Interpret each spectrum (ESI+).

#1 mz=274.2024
MZ 274.2014 INT 100 [precursor]
MZ 256.1902 INT 36 [C14H26NO3+ (H2O lost)]
MZ 84.0808 INT 31 [C5H10N+ (C9H18O4 lost)]
MZ 232.9284 INT 31
MZ 72.0811 INT 30 [C4H10N+]
MZ 86.0965 INT 21 [C5H12N+ (C9H16O4 lost)]
MZ 70.0655 INT 20 [C4H8N+]
MZ 250.9382 INT 19
MZ 84.9598 INT 17
MZ 129.1020 INT 16
MZ 100.0756 INT 14 [C5H10NO+ (C9H18O3 lost)]
MZ 238.1793 INT 14 [C14H24NO2+ (2 H2O lost)]
MZ 220.1688 INT 7 [C14H22NO+ (3 H2O lost)]
MZ 215.0527 INT 6
Result: C14H28NO4+; most likely C14H27NO4 as [M+H]+. No structure assigned. Confidence 0.84. RT = 76 s

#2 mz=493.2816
MZ 493.2816 INT 100 [precursor]
MZ 112.1120 INT 33 [C7H14N+]
MZ 84.0810 INT 30 [C5H10N+]
MZ 129.1385 INT 29 [C7H17N2+]
MZ 155.1179 INT 20 [C8H15N2O+]
MZ 212.1757 INT 12 [C11H22N3O+]
MZ 70.0654 INT 10 [C4H8N+]
MZ 265.0860 INT 8 [C17H13O3+]
MZ 116.0705 INT 8 [C5H10NO2+]
MZ 198.1603 INT 7 [C10H20N3O+]
MZ 72.0812 INT 7 [C4H10N+]
MZ 419.2010 INT 6
MZ 370.7233 INT 6
MZ 251.0682 INT 6 [C14H9N3O2+•]
Result: [M+H]+ of C28H36N4O4; a weak lead is O=C1C2c3cc(ccc3OC2c2ccc(O)cc2)C2CC(O)=NCCCN1CCCCNCCCN2 or something close to it. Likely class: 2-arylbenzofuran flavonoids. Confidence 0.52. RT = 77 s.
Chance of each structure for C28H36N4O4 [M+H]+: O=C1C2c3cc(ccc3OC2c2ccc(O)cc2)C2CC(O)=NCCCN1CCCCNCCCN2: 36%; O=C1CC2NCCCNCCCCN(CCCN1)C(=O)C1c3c(cccc32)OC1c1ccc(O)cc1: 12%; O=C1CC2NCCCNCCCCN(CCCN1)C(=O)C=Cc1ccc(O)c(c1)Oc1ccc2cc1: 9%; O=C1CC2NCCCCNCCCN(CCCN1)C(=O)C1c3cc2ccc3OC1c1ccc(O)cc1: 6%; something else: 37%

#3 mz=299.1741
MZ 86.0965 INT 100 [C5H12N+]
MZ 84.0810 INT 77 [C5H10N+]
MZ 116.0707 INT 49 [C5H10NO2+ (C13H13N lost)]
MZ 170.0959 INT 47 [C12H12N+ (C6H11NO2 lost)]
MZ 70.0654 INT 45 [C4H8N+]
MZ 299.1741 INT 44 [precursor]
MZ 130.0860 INT 26 [C6H12NO2+ (C12H11N lost)]
MZ 157.1335 INT 21 [C8H17N2O+ (C10H6O lost)]
MZ 72.0810 INT 18 [C4H10N+]
MZ 163.0420 INT 11
MZ 61.0111 INT 10
MZ 156.0770 INT 10
MZ 110.0712 INT 9
MZ 213.0977 INT 9
Result: Ion formula probably C18H23N2O2+. Confidence 0.73. RT = 77 s

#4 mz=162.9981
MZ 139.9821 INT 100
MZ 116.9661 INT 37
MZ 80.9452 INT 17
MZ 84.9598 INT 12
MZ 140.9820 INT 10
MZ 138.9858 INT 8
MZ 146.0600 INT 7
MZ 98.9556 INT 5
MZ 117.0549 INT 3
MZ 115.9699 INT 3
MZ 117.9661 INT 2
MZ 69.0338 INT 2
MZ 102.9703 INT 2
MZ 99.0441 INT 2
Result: Likely inorganic or metal-containing ion. Confidence 0.80. RT = 77 s

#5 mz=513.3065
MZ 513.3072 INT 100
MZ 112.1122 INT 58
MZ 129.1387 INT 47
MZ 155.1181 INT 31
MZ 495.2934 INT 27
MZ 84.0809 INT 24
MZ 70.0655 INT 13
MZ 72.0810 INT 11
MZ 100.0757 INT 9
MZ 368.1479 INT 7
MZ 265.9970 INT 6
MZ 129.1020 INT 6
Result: By mass alone: 129.1387 C7H17N2+, 112.1122 C7H14N+, 84.0809 C5H10N+, 72.0810 C4H10N+, 70.0655 C4H8N+. Candidate ion formulas, none certain: C28H41N4O5+, score 0.28. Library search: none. RT = 78 s

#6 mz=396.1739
MZ 120.0808 INT 100 [C8H10N+]
MZ 72.0812 INT 50 [C4H10N+]
MZ 86.0965 INT 44 [C5H12N+]
MZ 136.0758 INT 36 [C8H10NO+]
MZ 249.1230 INT 33 [C13H17N2O3+ (C5H9NO4 lost)]
MZ 84.0808 INT 29 [C5H10N+]
MZ 70.0655 INT 24 [C4H8N+]
MZ 187.1070 INT 24 [C8H15N2O3+]
MZ 116.0706 INT 22 [C5H10NO2+]
MZ 84.0445 INT 19 [C4H6NO+]
MZ 165.0554 INT 11 [C9H9O3+]
MZ 129.1022 INT 10 [C6H13N2O+]
MZ 215.1030 INT 10 [C9H15N2O4+ (C9H11NO3 lost)]
MZ 127.0385 INT 9 [C6H7O3+]
Result: C18H26N3O7+; most likely C18H25N3O7 as [M+H]+. No structure assigned. A better scan would help confirm this. Confidence 0.91. RT = 78 s.
Chance of each structure for C18H25N3O7 [M+H]+: Val-Asp-Tyr, CC(C)C(N)C(=O)NC(CC(=O)O)C(=O)NC(Cc1ccc(O)cc1)C(=O)O: 44%; something else: 56%

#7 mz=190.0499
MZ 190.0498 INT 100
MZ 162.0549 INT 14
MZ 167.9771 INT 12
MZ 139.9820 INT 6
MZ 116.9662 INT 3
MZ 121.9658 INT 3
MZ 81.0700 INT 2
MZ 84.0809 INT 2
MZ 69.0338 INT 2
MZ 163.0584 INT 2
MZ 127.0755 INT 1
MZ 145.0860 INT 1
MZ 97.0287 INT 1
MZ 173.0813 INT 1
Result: Tentatively Kynurenic acid, O=C(O)c1cc(=O)c2ccccc2[nH]1 (C10H7NO3, [M+H]+). RT = 78 s

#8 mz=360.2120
MZ 86.0965 INT 100 [C5H12N+]
MZ 200.1282 INT 30 [C10H18NO3+ (C6H12N2O3 lost)]
MZ 199.1805 INT 25 [C11H23N2O+ (C5H7NO5 lost)]
MZ 102.0914 INT 21 [C5H12NO+]
MZ 307.1646 INT 20 [C16H23N2O4+ (2 H2O + NH3 lost)]
MZ 325.1759 INT 14 [C16H25N2O5+ (H2O + NH3 lost)]
MZ 227.1750 INT 10 [C12H23N2O2+ (C4H7NO4 lost)]
MZ 247.1292 INT 9 [C10H19N2O5+ (C6H11NO lost)]
MZ 84.0809 INT 8 [C5H10N+]
MZ 70.0655 INT 7 [C4H8N+]
MZ 164.1072 INT 6 [C10H14NO+ (C6H16N2O5 lost)]
MZ 218.1390 INT 6 [C10H20NO4+ (C6H10N2O2 lost)]
MZ 116.0706 INT 6 [C5H10NO2+]
MZ 343.1866 INT 6 [C16H27N2O6+ (NH3 lost)]
Result: [M+H]+ of C16H29N3O6; a weak lead is Leu-Ile-Asp, CCC(C)C(NC(=O)C(N)CC(C)C)C(=O)NC(CC(=O)O)C(=O)O or something close to it. Confidence 0.51. RT = 78 s

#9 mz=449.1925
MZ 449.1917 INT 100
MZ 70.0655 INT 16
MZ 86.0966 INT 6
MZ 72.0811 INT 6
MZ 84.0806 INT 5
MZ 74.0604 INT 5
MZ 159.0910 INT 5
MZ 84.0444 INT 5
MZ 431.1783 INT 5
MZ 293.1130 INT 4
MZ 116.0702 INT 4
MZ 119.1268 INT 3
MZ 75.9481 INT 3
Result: By mass alone: 116.0702 C5H10NO2+, 86.0966 C5H12N+, 84.0806 C5H10N+, 84.0444 C4H6NO+, 74.0604 C3H8NO+, 72.0811 C4H10N+, 70.0655 C4H8N+. Candidate ion formulas, none certain: C22H29N2O8+, score 0.45. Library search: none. RT = 78 s

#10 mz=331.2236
MZ 84.0809 INT 100 [C5H10N+]
MZ 130.0863 INT 87 [C6H12NO2+]
MZ 331.2222 INT 65 [precursor]
MZ 86.0966 INT 50 [C5H12N+]
MZ 116.0705 INT 39 [C5H10NO2+]
MZ 187.1442 INT 39 [C9H19N2O2+ (C7H12O3 lost)]
MZ 268.1900 INT 23 [C15H26NO3+ (CH5NO2 lost)]
MZ 70.0654 INT 22 [C4H8N+]
MZ 72.0810 INT 18 [C4H10N+]
MZ 129.1020 INT 12 [C6H13N2O+]
MZ 199.1803 INT 11 [C11H23N2O+ (C5H8O4 lost)]
MZ 215.1398 INT 11 [C10H19N2O3+ (C6H12O2 lost)]
MZ 84.0446 INT 6 [C4H6NO+]
MZ 314.1274 INT 5
Result: C16H31N2O5+; most likely C16H30N2O5 as [M+H]+. No structure assigned. Confidence 0.73. RT = 79 s

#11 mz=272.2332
MZ 100.0757 INT 100 [C5H10NO+ (C9H20N2O lost)]
MZ 272.2328 INT 84 [precursor]
MZ 84.0810 INT 36 [C5H10N+ (C9H20N2O2 lost)]
MZ 86.0966 INT 30 [C5H12N+ (C9H18N2O2 lost)]
MZ 72.0811 INT 26 [C4H10N+]
MZ 129.1026 INT 23 [C6H13N2O+ (C8H17NO lost)]
MZ 70.0654 INT 21 [C4H8N+]
MZ 156.1384 INT 17 [C9H18NO+ (C5H12N2O lost)]
MZ 116.0706 INT 14 [C5H10NO2+ (C9H20N2 lost)]
MZ 192.9101 INT 11
MZ 84.9600 INT 11
MZ 248.8996 INT 7
MZ 213.1234 INT 5
MZ 101.0792 INT 5
Result: C14H30N3O2+; most likely C14H29N3O2 as [M+H]+. No structure assigned. Confidence 0.88. RT = 80 s

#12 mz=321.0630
MZ 159.0278 INT 100 [C5H4N4NaO+ (C6H10O3S lost)]
MZ 86.0966 INT 26 [C5H12N+]
MZ 84.0809 INT 23 [C5H10N+]
MZ 70.0653 INT 21 [C4H8N+]
MZ 72.0812 INT 16 [C4H10N+]
MZ 110.0714 INT 11 [C5H8N3+]
MZ 116.0707 INT 7 [C5H10NO2+]
MZ 120.0805 INT 6 [C8H10N+]
MZ 136.0754 INT 5 [C8H10NO+ (C3H4N3NaO3S lost)]
MZ 129.1019 INT 5
MZ 219.1515 INT 4
MZ 102.0551 INT 4
MZ 127.0869 INT 4
MZ 130.0858 INT 4
Result: [M+Na]+ of C11H14N4O4S; a weak lead is 5'-Methylthioinosine, CSCC1OC(n2cnc3c(=O)[nH]cnc32)C(O)C1O or something close to it. Confidence 0.57. RT = 80 s.
Chance of each structure for C11H14N4O4S [M+Na]+: 5'-Methylthioinosine, CSCC1OC(n2cnc3c(=O)[nH]cnc32)C(O)C1O: 24%; CC1(n2cnc3c(=O)[nH]cnc32)OC(CO)C(O)C1S: 6%; something else: 70%

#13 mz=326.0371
MZ 326.0376 INT 100 [precursor]
MZ 308.0263 INT 62 [C11H10N5O2S2+ (H2O lost)]
MZ 261.0312 INT 38 [C10H7N5O2S+•]
MZ 70.0654 INT 37 [C4H8N+]
MZ 233.0366 INT 37
MZ 246.0444 INT 26 [C10H8N5OS+ (CH4O2S lost)]
MZ 86.0967 INT 23
MZ 260.0236 INT 19 [C10H6N5O2S+ (CH6OS lost)]
MZ 213.1233 INT 18
MZ 84.0808 INT 18
MZ 247.1189 INT 12
MZ 309.0284 INT 12
MZ 72.0811 INT 12
MZ 232.0285 INT 12 [C9H6N5OS+ (C2H6O2S lost)]
Result: [M+H]+ of C11H11N5O3S2, probably Urothion, CSc1c(C(O)CO)sc2nc3nc(N)[nH]c(=O)c3nc12. Likely class: Pteridines and derivatives. Confidence 0.76. RT = 82 s.
Chance of each structure for C11H11N5O3S2 [M+H]+: Urothion, CSc1c(C(O)CO)sc2nc3nc(N)[nH]c(=O)c3nc12: 76%; something else: 24%

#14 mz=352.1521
MZ 166.0863 INT 100 [C9H12NO2+ (C7H10N2O4 lost)]
MZ 120.0809 INT 85 [C8H10N+]
MZ 141.0659 INT 65 [C6H9N2O2+]
MZ 159.0765 INT 64 [C6H11N2O3+ (C10H11NO3 lost)]
MZ 187.0712 INT 39 [C7H11N2O4+ (C9H11NO2 lost)]
MZ 84.0810 INT 34 [C5H10N+]
MZ 86.0965 INT 31 [C5H12N+]
MZ 102.0547 INT 26 [C4H8NO2+]
MZ 72.0811 INT 22 [C4H10N+]
MZ 70.0655 INT 22 [C4H8N+]
MZ 84.0445 INT 22 [C4H6NO+]
MZ 130.0496 INT 14 [C5H8NO3+]
MZ 124.0392 INT 13 [C6H6NO2+]
MZ 223.1064 INT 12 [C11H15N2O3+ (C5H7NO3 lost)]
Result: [M+H]+ of C16H21N3O6; a weak lead is Gly-Glu-Phe, NCC(=O)NC(CCC(=O)O)C(=O)NC(Cc1ccccc1)C(=O)O or something close to it. Likely class: Carboxylic acids and derivatives. Confidence 0.66. RT = 82 s.
Chance of each structure for C16H21N3O6 [M+H]+: Gly-Glu-Phe, NCC(=O)NC(CCC(=O)O)C(=O)NC(Cc1ccccc1)C(=O)O: 66%; Glu-Gly-Phe, NC(CCC(=O)O)C(=O)NCC(=O)NC(Cc1ccccc1)C(=O)O: 4%; something else: 30%

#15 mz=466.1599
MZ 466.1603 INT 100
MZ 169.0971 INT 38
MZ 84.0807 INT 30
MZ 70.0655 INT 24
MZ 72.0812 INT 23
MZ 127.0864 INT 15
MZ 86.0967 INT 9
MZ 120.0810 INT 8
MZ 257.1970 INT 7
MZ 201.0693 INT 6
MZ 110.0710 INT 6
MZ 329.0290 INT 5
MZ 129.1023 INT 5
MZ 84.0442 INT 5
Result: By mass alone: 120.0810 C8H10N+, 86.0967 C5H12N+, 84.0807 C5H10N+, 84.0442 C4H6NO+, 72.0812 C4H10N+, 70.0655 C4H8N+. No confident formula. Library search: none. RT = 83 s

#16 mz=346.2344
MZ 86.0965 INT 100 [C5H12N+]
MZ 199.1803 INT 38 [C11H23N2O+ (C5H9NO4 lost)]
MZ 72.0811 INT 37 [C4H10N+]
MZ 70.0653 INT 13 [C4H8N+]
MZ 229.1182 INT 10 [C10H17N2O4+ (C6H15NO lost)]
MZ 84.0809 INT 10 [C5H10N+]
MZ 227.1762 INT 10 [C12H23N2O2+ (C4H9NO3 lost)]
MZ 116.0704 INT 8 [C5H10NO2+]
MZ 201.1230 INT 7 [C9H17N2O3+ (C7H15NO2 lost)]
MZ 200.1837 INT 6
MZ 84.0444 INT 5 [C4H6NO+]
MZ 129.1024 INT 4 [C6H13N2O+]
MZ 102.0551 INT 2
MZ 87.0998 INT 2
Result: [M+H]+ of C16H31N3O5; a weak lead is Leu-Thr-Ile, CCC(C)C(NC(=O)C(NC(=O)C(N)CC(C)C)C(C)O)C(=O)O or something close to it. Likely class: Polypeptides. Confidence 0.51. RT = 84 s

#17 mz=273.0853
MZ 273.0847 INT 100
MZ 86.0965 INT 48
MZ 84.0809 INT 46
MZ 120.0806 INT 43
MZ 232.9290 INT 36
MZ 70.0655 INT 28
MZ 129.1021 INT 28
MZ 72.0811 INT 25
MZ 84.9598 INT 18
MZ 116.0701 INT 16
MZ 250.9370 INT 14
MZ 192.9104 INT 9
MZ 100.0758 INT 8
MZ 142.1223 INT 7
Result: By mass alone: 120.0806 C8H10N+, 116.0701 C5H10NO2+, 86.0965 C5H12N+, 84.0809 C5H10N+, 72.0811 C4H10N+, 70.0655 C4H8N+. No confident formula. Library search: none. RT = 84 s

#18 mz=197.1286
MZ 134.0964 INT 100 [C9H12N+ (CH5NO2 lost)]
MZ 84.0809 INT 37 [C5H10N+ (C5H7NO2 lost)]
MZ 197.1283 INT 32 [precursor]
MZ 137.0597 INT 16 [C8H9O2+ (C2H8N2 lost)]
MZ 130.0863 INT 15 [C6H12NO2+ (C4H5N lost)]
MZ 174.9849 INT 11
MZ 135.0999 INT 10
MZ 93.0698 INT 10 [C7H9+ (C3H8N2O2 lost)]
MZ 109.0649 INT 9 [C7H9O+ (C3H8N2O lost)]
MZ 152.0705 INT 7 [C8H10NO2+ (C2H7N lost)]
MZ 120.0806 INT 5 [C8H10N+ (C2H7NO2 lost)]
MZ 184.0603 INT 4
MZ 180.0653 INT 4
MZ 85.0284 INT 3
Result: Tentatively alpha-Amino-1H-pyrrole-1-hexanoic acid, NC(CCCCn1cccc1)C(=O)O (C10H16N2O2, [M+H]+). Likely class: Carboxylic acids and derivatives. Confidence 0.60. RT = 85 s.
Chance of each structure for C10H16N2O2 [M+H]+: alpha-Amino-1H-pyrrole-1-hexanoic acid, NC(CCCCn1cccc1)C(=O)O: 60%; Amyclenomycin, NC1C=CC(CCC(N)C(=O)O)C=C1: 6%; something else: 34%

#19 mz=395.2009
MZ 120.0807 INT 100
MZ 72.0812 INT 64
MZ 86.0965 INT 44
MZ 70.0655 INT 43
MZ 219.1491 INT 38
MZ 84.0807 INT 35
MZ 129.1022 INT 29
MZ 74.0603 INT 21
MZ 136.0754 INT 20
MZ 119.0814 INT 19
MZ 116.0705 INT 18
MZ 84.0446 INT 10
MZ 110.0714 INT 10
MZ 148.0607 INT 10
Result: C19H28N3O6+; most likely C19H27N3O6 as [M+H]+. No structure assigned. The selected precursor is its M+1 isotope peak. Confidence 0.86. RT = 85 s

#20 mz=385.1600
MZ 148.1120 INT 100 [C10H14N+]
MZ 84.0809 INT 41 [C5H10N+]
MZ 70.0654 INT 40 [C4H8N+]
MZ 86.0966 INT 33 [C5H12N+]
MZ 116.0707 INT 17 [C5H10NO2+]
MZ 72.0811 INT 16 [C4H10N+]
MZ 110.0713 INT 15
MZ 129.1021 INT 13 [C6H13N2O+]
MZ 305.1479 INT 13 [C16H21N2O4+ (CH4O4 lost)]
MZ 149.1158 INT 10
MZ 288.1231 INT 7 [C16H18NO4+ (CH7NO4 lost)]
MZ 306.1343 INT 7 [C16H20NO5+ (CH5NO3 lost)]
MZ 140.0682 INT 6
MZ 134.0960 INT 6 [C9H12N+]
Result: Ion formula probably C17H25N2O8+. This spectrum alone may not be enough to confirm it. Confidence 0.69. RT = 86 s.
Chance of each structure for C17H24N2O8 [M+H]+: O=C(CNCC(=O)C(O)C(O)C(O)CO)NC(Cc1ccccc1)C(=O)O (in silico): 8%; O=C(CNC1C(O)OC(CO)C(O)C1O)NC(Cc1ccccc1)C(=O)O (in silico): 3%; something else: 89%

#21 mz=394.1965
MZ 120.0808 INT 100 [C8H10N+]
MZ 72.0811 INT 64 [C4H10N+]
MZ 219.1492 INT 51 [C13H19N2O+ (C6H9NO5 lost)]
MZ 86.0966 INT 34 [C5H12N+]
MZ 84.0810 INT 33 [C5H10N+]
MZ 70.0656 INT 29 [C4H8N+]
MZ 129.1022 INT 16 [C6H13N2O+]
MZ 247.1440 INT 15 [C14H19N2O2+ (C5H9NO4 lost)]
MZ 84.0446 INT 13 [C4H6NO+]
MZ 74.0603 INT 13 [C3H8NO+]
MZ 60.0449 INT 13 [C2H6NO+]
MZ 295.1278 INT 7 [C14H19N2O5+ (C5H9NO lost)]
MZ 110.0712 INT 6 [C5H8N3+]
MZ 116.0708 INT 6 [C5H10NO2+]
Result: [M+H]+ of C19H27N3O6; a weak lead is Val-Phe-Glu, CC(C)C(N)C(=O)NC(Cc1ccccc1)C(=O)NC(CCC(=O)O)C(=O)O or something close to it. Confidence 0.53. RT = 86 s.
Chance of each structure for C19H27N3O6 [M+H]+: Val-Phe-Glu, CC(C)C(N)C(=O)NC(Cc1ccccc1)C(=O)NC(CCC(=O)O)C(=O)O: 53%; something else: 47%

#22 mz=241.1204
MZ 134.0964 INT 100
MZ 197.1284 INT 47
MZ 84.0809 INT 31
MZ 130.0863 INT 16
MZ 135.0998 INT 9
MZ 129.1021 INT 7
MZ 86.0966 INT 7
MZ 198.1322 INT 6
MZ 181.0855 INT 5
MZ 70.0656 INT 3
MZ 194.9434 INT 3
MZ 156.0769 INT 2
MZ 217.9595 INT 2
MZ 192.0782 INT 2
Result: By mass alone: 134.0964 C9H12N+, 86.0966 C5H12N+, 84.0809 C5H10N+. No confident formula. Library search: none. RT = 87 s

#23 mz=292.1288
MZ 188.0707 INT 100 [C11H10NO2+ (C3H8N2O2 lost)]
MZ 205.0973 INT 47 [C11H13N2O2+ (C3H5NO2 lost)]
MZ 60.0449 INT 19 [C2H6NO+]
MZ 292.1294 INT 16 [precursor]
MZ 189.0742 INT 13
MZ 146.0602 INT 13 [C9H8NO+ (C5H10N2O3 lost)]
MZ 246.1236 INT 12 [C13H16N3O2+ (CH2O2 lost)]
MZ 84.0809 INT 10 [C5H10N+]
MZ 115.0503 INT 10 [C4H7N2O2+ (C10H11NO2 lost)]
MZ 132.0808 INT 9 [C9H10N+ (C5H8N2O4 lost)]
MZ 130.0651 INT 8 [C9H8N+ (C5H10N2O4 lost)]
MZ 86.0967 INT 7 [C5H12N+]
MZ 70.0656 INT 7 [C4H8N+]
MZ 159.0914 INT 6 [C10H11N2+ (C4H7NO4 lost)]
Result: [M+H]+ of C14H17N3O4; probably NC(CO)C(=O)NC(Cc1c[nH]c2ccccc12)C(=O)O or a near isomer. Likely class: Carboxylic acids and derivatives. Confidence 0.73. RT = 88 s.
Chance of each structure for C14H17N3O4 [M+H]+: NC(CO)C(=O)NC(Cc1c[nH]c2ccccc12)C(=O)O: 73%; something else: 27%

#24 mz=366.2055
MZ 136.0757 INT 100 [C8H10NO+]
MZ 86.0965 INT 82 [C5H12N+]
MZ 281.1496 INT 49
MZ 70.0655 INT 45 [C4H8N+]
MZ 120.0809 INT 43 [C8H10N+]
MZ 84.0809 INT 42 [C5H10N+]
MZ 249.1591 INT 40 [C14H21N2O2+ (CH11NO3S lost)]
MZ 72.0811 INT 38 [C4H10N+]
MZ 116.0706 INT 23 [C5H10NO2+]
MZ 129.1022 INT 22 [C6H13N2O+]
MZ 84.0445 INT 16 [C4H6NO+]
MZ 110.0714 INT 9 [C5H8N3+]
MZ 130.0497 INT 9 [C5H8NO3+]
MZ 60.0449 INT 8 [C2H6NO+]
Result: Ion formula probably C15H32N3O5S+. Another ion of the same compound would help confirm this. Confidence 0.61. RT = 88 s

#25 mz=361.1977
MZ 200.1281 INT 100 [C10H18NO3+ (C6H11NO4 lost)]
MZ 307.1644 INT 46 [C16H23N2O4+ (3 H2O lost)]
MZ 325.1747 INT 31 [C16H25N2O5+ (2 H2O lost)]
MZ 86.0966 INT 27 [C5H12N+]
MZ 84.0810 INT 21 [C5H10N+]
MZ 116.0704 INT 21 [C5H10NO2+]
MZ 164.1071 INT 20 [C10H14NO+ (C6H15NO6 lost)]
MZ 171.0912 INT 18 [C11H11N2+ (C5H18O7 lost)]
MZ 218.1388 INT 17 [C10H20NO4+ (C6H9NO3 lost)]
MZ 343.1862 INT 15 [C16H27N2O6+ (H2O lost)]
MZ 70.0655 INT 14 [C4H8N+]
MZ 72.0810 INT 12 [C4H10N+]
MZ 201.1314 INT 11
MZ 182.1176 INT 10 [C10H16NO2+ (C6H13NO5 lost)]
Result: C16H29N2O7+; most likely C16H28N2O7 as [M+H]+. No structure assigned. Likely class: Carboxylic acids and derivatives. Confidence 0.75. RT = 89 s

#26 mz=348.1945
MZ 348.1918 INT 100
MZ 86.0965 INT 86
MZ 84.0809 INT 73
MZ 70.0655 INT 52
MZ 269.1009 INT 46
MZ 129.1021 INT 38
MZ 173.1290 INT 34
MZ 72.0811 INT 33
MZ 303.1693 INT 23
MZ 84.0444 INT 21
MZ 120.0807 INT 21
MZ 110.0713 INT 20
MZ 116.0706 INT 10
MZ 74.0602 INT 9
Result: By mass alone: 120.0807 C8H10N+, 116.0706 C5H10NO2+, 86.0965 C5H12N+, 84.0809 C5H10N+, 84.0444 C4H6NO+, 74.0602 C3H8NO+, 72.0811 C4H10N+, 70.0655 C4H8N+. No confident formula. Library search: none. RT = 89 s

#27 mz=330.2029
MZ 116.0707 INT 100 [C5H10NO2+]
MZ 187.1442 INT 87 [C9H19N2O2+ (C6H9NO3 lost)]
MZ 70.0655 INT 50 [C4H8N+]
MZ 86.0966 INT 48 [C5H12N+]
MZ 72.0811 INT 28 [C4H10N+]
MZ 84.0808 INT 23 [C5H10N+]
MZ 101.0710 INT 19 [C4H9N2O+]
MZ 215.1394 INT 16 [C10H19N2O3+ (C5H9NO2 lost)]
MZ 229.1545 INT 14 [C11H21N2O3+ (C4H7NO2 lost)]
MZ 74.0604 INT 12 [C3H8NO+]
MZ 188.1475 INT 11
MZ 129.1024 INT 11 [C6H13N2O+]
MZ 225.0872 INT 10
MZ 110.0712 INT 9 [C5H8N3+]
Result: C15H28N3O5+; most likely C15H27N3O5 as [M+H]+. No structure assigned. Likely class: Carboxylic acids and derivatives. Confidence 0.97. RT = 90 s.
Chance of each structure for C15H27N3O5 [M+H]+: Thr-Ile-Pro, CCC(C)C(NC(=O)C(N)C(C)O)C(=O)N1CCCC1C(=O)O: 17%; Thr-Leu-Pro, CC(C)CC(NC(=O)C(N)C(C)O)C(=O)N1CCCC1C(=O)O: 9%; something else: 74%

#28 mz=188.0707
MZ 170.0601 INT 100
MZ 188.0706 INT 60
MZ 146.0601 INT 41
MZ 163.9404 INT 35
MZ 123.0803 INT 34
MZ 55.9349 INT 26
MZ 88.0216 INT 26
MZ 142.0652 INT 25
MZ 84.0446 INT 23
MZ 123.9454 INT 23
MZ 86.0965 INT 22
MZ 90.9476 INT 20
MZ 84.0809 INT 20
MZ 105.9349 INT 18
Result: Composition C11H10NO2+; not identified further. Possibly formed in the source. Some main peaks are unassigned, so the spectrum may be mixed. RT = 90 s

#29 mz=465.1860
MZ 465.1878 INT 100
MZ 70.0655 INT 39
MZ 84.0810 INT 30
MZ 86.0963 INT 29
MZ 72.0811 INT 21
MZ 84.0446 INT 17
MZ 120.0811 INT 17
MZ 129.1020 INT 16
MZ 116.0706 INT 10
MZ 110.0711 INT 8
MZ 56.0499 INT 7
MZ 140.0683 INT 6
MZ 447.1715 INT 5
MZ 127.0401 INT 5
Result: By mass alone: 120.0811 C8H10N+, 116.0706 C5H10NO2+, 86.0963 C5H12N+, 84.0810 C5H10N+, 84.0446 C4H6NO+, 72.0811 C4H10N+, 70.0655 C4H8N+, 56.0499 C3H6N+. No confident formula. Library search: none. RT = 91 s

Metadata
Organism or sample type: Mus musculus
Acquired on: Q Exactive
Preparation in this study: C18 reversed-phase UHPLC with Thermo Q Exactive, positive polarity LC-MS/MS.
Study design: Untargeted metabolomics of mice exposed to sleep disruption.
Treatment: sleep disruption (group not specified)
Method: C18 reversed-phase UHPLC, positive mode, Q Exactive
Strain: C57BL/6N
Study: ONR MouseStudy
Repository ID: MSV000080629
